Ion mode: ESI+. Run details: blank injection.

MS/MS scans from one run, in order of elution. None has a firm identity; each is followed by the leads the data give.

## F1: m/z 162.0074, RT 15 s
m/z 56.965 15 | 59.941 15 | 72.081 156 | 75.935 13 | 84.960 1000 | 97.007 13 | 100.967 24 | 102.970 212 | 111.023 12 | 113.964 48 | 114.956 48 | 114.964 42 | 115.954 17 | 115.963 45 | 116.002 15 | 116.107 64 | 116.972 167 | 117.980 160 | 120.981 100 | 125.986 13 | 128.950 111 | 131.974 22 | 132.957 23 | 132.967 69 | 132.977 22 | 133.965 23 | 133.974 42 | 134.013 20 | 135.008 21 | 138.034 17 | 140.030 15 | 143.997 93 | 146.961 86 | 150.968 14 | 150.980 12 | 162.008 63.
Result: Likely inorganic or metal-containing ion.

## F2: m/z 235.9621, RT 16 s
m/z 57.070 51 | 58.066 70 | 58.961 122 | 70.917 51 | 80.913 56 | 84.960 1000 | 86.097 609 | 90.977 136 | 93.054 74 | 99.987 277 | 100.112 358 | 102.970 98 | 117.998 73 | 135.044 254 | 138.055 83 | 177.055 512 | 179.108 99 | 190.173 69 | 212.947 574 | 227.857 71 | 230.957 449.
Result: Likely inorganic or metal-containing ion. This scan alone may not settle the call.

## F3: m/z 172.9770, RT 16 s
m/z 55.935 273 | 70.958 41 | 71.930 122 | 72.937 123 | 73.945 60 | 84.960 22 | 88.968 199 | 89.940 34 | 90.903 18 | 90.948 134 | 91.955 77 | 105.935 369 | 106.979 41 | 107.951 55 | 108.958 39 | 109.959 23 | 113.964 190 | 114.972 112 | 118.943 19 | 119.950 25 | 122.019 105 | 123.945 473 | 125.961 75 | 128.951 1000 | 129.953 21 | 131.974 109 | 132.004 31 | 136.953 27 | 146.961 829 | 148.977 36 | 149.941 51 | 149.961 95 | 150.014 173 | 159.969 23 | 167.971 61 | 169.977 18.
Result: Likely inorganic or metal-containing ion.
